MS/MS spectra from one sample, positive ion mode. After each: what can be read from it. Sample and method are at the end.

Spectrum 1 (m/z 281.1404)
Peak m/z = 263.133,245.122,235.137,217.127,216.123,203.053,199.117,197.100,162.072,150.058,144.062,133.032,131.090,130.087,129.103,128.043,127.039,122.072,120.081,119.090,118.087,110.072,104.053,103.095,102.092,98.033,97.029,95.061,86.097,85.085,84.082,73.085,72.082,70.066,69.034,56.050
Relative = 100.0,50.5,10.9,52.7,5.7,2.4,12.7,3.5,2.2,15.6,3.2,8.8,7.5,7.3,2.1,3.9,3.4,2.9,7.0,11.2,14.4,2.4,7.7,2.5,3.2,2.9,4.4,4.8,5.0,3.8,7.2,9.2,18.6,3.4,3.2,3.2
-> Low-mass fragments fit 120.081 C8H10N+, 86.097 C5H12N+, 84.082 C5H10N+, 72.082 C4H10N+. No formula scored well. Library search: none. RT 50 s.

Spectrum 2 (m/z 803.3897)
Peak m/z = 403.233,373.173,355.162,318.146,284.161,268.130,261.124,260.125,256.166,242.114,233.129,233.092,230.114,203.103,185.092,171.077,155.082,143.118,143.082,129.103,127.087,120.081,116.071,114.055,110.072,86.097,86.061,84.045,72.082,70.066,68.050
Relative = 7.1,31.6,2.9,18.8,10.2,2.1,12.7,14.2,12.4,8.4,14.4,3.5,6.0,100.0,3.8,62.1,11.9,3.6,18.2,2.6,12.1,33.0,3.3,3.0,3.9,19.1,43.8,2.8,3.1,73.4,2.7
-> Low-mass fragments fit 171.077 C7H11N2O3+, 143.082 C6H11N2O2+, 127.087 C6H11N2O+, 120.081 C8H10N+, 86.097 C5H12N+, 86.061 C4H8NO+, 70.066 C4H8N+. No formula scored well. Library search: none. RT 289 s.

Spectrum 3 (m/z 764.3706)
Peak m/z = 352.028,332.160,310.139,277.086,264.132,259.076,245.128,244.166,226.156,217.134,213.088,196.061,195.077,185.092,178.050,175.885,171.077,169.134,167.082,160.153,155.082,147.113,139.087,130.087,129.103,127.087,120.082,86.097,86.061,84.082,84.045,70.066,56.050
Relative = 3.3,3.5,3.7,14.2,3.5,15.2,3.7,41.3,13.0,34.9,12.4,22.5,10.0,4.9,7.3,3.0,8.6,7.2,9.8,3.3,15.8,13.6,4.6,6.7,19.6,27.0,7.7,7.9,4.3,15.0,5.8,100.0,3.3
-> Tentative composition C35H54N7O10S+. This scan alone may not settle the call. RT 120 s.
Fragment ions: 70.066 = C4H8N+ | 84.045 = C4H6NO+ | 84.082 = C5H10N+ | 86.061 = C4H8NO+ | 86.097 = C5H12N+ | 120.082 = C8H10N+ | 127.087 = C6H11N2O+ | 129.103 = C6H13N2O+ | 130.087 = C6H12NO2+ | 139.087 = C7H11N2O+ | 147.113 = C6H15N2O2+ | 155.082 = C7H11N2O2+ | 167.082 = C8H11N2O2+ | 169.134 = C9H17N2O+ | 171.077 = C7H11N2O3+ | 185.092 = C8H13N2O3+ | 195.077 = C9H11N2O3+ | 213.088 = C9H13N2O4+ | 217.134 = C13H17N2O+ | 226.156 = C11H20N3O2+ | 244.166 = C11H22N3O3+

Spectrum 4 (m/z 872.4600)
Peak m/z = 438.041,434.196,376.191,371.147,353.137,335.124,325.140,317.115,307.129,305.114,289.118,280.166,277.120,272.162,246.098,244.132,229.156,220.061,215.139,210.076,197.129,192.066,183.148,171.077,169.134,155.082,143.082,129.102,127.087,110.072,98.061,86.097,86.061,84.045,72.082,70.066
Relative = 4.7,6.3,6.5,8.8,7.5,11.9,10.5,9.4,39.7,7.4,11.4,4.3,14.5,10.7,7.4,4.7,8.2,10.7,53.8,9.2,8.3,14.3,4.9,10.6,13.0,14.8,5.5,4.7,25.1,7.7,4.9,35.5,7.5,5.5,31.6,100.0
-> Low-mass fragments fit 171.077 C7H11N2O3+, 143.082 C6H11N2O2+, 127.087 C6H11N2O+, 110.072 C5H8N3+, 86.097 C5H12N+, 86.061 C4H8NO+, 84.045 C4H6NO+, 72.082 C4H10N+, 70.066 C4H8N+. No formula scored well. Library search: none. RT 293 s.

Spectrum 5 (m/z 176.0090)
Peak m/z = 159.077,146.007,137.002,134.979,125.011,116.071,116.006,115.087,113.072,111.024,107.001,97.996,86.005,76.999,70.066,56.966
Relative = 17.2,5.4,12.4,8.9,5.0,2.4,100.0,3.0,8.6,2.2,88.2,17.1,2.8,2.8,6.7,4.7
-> No formula scored well. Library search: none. RT 604 s.

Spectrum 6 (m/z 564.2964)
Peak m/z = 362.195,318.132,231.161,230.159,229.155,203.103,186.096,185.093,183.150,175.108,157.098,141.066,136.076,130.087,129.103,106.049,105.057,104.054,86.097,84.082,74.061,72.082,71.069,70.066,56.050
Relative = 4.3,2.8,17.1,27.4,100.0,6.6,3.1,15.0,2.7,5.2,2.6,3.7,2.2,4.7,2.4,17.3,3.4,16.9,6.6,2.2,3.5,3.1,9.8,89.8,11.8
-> Low-mass fragments fit 86.097 C5H12N+, 70.066 C4H8N+. No formula scored well. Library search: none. RT 257 s.

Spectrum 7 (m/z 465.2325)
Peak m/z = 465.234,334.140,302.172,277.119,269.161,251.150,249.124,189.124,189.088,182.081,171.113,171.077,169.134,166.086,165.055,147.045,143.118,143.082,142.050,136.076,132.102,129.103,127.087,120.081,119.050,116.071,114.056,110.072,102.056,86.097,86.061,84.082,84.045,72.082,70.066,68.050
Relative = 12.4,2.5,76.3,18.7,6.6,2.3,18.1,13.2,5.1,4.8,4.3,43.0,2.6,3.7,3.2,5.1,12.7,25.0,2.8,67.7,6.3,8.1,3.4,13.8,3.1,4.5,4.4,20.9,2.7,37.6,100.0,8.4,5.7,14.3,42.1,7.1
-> Low-mass fragments fit 171.077 C7H11N2O3+, 143.118 C7H15N2O+, 143.082 C6H11N2O2+, 136.076 C8H10NO+, 132.102 C6H14NO2+, 129.103 C6H13N2O+, 120.081 C8H10N+, 110.072 C5H8N3+, 86.097 C5H12N+, 86.061 C4H8NO+, 84.082 C5H10N+, 72.082 C4H10N+, 70.066 C4H8N+, 68.050 C4H6N+. No formula scored well. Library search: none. RT 240 s.

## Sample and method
Source: Bifidobacterium longum
Mass spectrometer: Q Exactive
Time: 6 h
Strain: ATCC 15697
Treatment: no chemical mixture (control)
Method: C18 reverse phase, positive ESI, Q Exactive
Extract: methanol-water 1:1
Dataset: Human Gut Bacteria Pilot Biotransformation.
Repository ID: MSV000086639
